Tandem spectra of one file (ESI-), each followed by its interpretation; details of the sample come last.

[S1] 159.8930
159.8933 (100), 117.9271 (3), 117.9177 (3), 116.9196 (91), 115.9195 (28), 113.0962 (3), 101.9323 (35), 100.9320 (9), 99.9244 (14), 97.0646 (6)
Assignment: Likely inorganic or metal-containing ion. The spectrum may be mixed. Elutes at 2020 s. CE 21.5.

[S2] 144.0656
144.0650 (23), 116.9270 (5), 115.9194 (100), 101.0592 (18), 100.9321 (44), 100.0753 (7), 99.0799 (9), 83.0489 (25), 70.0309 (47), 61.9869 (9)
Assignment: Likely inorganic or metal-containing ion. Elutes at 2020 s. CE 21.5.

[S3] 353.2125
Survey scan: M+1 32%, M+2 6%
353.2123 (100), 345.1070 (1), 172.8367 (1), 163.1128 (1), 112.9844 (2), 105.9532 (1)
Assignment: Tentative composition C23H29O3-. A better scan would help confirm this. Elutes at 2024 s. CE 21.5.

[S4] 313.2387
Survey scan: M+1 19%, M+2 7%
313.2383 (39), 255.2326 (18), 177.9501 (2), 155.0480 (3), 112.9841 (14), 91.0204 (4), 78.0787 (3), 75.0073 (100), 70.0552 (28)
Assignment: Likely formula C18H34O4 ([M-H]-, ion C18H33O4-). Much of the strong signal is not assigned to this ion. Elutes at 2026 s. CE 21.5.

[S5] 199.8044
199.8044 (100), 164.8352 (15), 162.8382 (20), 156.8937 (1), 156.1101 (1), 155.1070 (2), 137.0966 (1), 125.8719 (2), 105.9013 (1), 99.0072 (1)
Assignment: Likely inorganic or metal-containing ion. Elutes at 2018 s. CE 21.5.

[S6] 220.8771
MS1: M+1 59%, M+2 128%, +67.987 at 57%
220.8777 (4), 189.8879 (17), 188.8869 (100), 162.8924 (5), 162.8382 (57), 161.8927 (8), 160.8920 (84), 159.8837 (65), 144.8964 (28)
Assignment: Likely inorganic or metal-containing ion. Elutes at 2029 s. CE 21.5.

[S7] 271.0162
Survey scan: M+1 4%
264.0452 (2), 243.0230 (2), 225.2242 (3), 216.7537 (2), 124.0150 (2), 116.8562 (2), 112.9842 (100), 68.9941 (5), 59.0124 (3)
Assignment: Likely inorganic or metal-containing ion. Elutes at 2026 s. CE 21.5.

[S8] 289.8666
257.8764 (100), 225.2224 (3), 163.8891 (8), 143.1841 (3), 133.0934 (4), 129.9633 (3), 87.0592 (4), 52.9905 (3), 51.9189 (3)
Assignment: Likely inorganic or metal-containing ion. A better scan would help confirm this. Elutes at 2018 s. CE 21.5.

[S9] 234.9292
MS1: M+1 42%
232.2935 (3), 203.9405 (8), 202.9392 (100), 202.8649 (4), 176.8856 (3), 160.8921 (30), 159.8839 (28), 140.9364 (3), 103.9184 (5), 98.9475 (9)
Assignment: Likely inorganic or metal-containing ion. Elutes at 2018 s. CE 21.5.

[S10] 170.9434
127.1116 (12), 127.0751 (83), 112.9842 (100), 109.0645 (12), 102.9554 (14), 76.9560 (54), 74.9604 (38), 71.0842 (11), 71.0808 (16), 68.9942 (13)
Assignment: Likely inorganic or metal-containing ion. The spectrum may be mixed. Elutes at 2027 s. CE 21.5.

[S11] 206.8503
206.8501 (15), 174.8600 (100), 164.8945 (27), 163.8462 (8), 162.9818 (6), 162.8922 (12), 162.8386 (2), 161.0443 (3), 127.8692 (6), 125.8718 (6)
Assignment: Likely inorganic or metal-containing ion. The spectrum may be mixed. Elutes at 2024 s. CE 21.5.

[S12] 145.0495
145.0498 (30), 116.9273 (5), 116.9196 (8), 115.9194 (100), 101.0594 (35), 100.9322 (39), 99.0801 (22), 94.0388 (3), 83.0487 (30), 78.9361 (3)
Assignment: Likely inorganic or metal-containing ion. A better scan would help confirm this. The spectrum may be mixed. Elutes at 2022 s. CE 21.5.

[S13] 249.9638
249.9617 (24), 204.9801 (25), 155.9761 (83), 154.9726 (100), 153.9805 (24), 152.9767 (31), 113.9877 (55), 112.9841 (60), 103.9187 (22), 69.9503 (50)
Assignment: Likely inorganic or metal-containing ion. The spectrum may be mixed. Elutes at 2016 s. CE 21.5.

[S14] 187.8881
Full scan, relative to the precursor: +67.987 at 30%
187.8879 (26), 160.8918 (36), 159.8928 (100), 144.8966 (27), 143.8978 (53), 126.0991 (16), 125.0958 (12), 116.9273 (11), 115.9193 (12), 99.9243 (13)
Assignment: Likely inorganic or metal-containing ion. Elutes at 2027 s. CE 21.5.

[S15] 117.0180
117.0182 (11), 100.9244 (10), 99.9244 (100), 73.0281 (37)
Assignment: Likely inorganic or metal-containing ion. The spectrum may be mixed. Elutes at 2017 s. CE 21.5.

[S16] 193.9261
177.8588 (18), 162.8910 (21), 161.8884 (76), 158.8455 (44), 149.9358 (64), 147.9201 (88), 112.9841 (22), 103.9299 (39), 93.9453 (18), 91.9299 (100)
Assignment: Likely inorganic or metal-containing ion. The spectrum may be mixed. Elutes at 2017 s. CE 21.5.

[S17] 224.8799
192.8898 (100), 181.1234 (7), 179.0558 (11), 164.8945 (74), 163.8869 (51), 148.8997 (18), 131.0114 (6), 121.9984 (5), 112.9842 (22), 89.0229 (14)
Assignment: Likely inorganic or metal-containing ion. The spectrum may be mixed. Elutes at 2018 s. CE 21.5.

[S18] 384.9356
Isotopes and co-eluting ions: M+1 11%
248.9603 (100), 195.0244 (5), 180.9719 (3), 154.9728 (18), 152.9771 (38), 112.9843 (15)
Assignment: Likely inorganic or metal-containing ion. Elutes at 2029 s. CE 21.5.

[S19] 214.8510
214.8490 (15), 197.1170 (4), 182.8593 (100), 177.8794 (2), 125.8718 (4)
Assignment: Likely inorganic or metal-containing ion. A better scan would help confirm this. The spectrum may be mixed. Elutes at 2023 s. CE 21.5.

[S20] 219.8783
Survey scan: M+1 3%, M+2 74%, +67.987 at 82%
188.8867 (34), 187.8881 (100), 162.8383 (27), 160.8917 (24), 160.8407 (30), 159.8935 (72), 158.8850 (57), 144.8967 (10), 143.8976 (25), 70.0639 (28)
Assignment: Likely inorganic or metal-containing ion. Elutes at 2018 s. CE 21.5.

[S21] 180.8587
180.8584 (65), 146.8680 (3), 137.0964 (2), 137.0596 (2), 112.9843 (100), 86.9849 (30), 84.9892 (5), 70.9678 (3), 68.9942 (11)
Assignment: Likely inorganic or metal-containing ion. The spectrum may be mixed. Elutes at 2023 s. CE 21.5.

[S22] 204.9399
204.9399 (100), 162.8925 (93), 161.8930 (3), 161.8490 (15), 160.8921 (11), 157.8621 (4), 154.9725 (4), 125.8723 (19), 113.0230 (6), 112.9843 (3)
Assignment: Likely inorganic or metal-containing ion. Elutes at 2016 s. CE 21.5.

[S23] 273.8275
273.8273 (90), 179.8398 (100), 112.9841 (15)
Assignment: Likely inorganic or metal-containing ion. A better scan would help confirm this. Elutes at 2018 s. CE 21.5.

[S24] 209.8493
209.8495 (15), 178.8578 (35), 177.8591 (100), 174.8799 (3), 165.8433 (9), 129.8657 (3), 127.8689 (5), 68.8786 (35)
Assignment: Likely inorganic or metal-containing ion. Elutes at 2026 s. CE 21.5.

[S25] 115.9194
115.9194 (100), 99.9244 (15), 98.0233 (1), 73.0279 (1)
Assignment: Likely inorganic or metal-containing ion. Elutes at 2016 s. CE 21.5.

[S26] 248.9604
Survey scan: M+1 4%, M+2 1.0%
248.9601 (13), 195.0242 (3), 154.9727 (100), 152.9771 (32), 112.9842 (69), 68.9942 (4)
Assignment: Likely inorganic or metal-containing ion. Elutes at 2025 s. CE 21.5.

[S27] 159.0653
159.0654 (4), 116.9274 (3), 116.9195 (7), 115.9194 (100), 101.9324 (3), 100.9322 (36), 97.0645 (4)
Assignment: Likely inorganic or metal-containing ion. The spectrum may be mixed. Elutes at 2016 s. CE 21.5.

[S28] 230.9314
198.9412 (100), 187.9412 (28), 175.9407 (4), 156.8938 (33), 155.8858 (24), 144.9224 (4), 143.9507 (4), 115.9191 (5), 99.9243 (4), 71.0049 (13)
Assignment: Likely inorganic or metal-containing ion. Elutes at 2023 s. CE 21.5.

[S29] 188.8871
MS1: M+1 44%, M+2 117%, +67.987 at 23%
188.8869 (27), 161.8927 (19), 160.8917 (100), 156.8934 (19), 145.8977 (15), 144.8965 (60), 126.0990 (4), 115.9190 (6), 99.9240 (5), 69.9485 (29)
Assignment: Likely inorganic or metal-containing ion. Elutes at 2022 s. CE 21.5.

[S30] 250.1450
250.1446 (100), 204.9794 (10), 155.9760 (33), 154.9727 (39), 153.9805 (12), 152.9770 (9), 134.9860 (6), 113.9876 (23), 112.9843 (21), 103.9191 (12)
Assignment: Likely inorganic or metal-containing ion. The spectrum may be mixed. Elutes at 2022 s. CE 21.5.

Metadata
Sample origin: Solanum lycopersicum
Acquired on: Thermo Q Exactive Plus Orbitrap
Method: C30 reversed phase, negative mode
Strain: Moneymaker
Treatment: control (no waterlogging)
Material: roots
Extract: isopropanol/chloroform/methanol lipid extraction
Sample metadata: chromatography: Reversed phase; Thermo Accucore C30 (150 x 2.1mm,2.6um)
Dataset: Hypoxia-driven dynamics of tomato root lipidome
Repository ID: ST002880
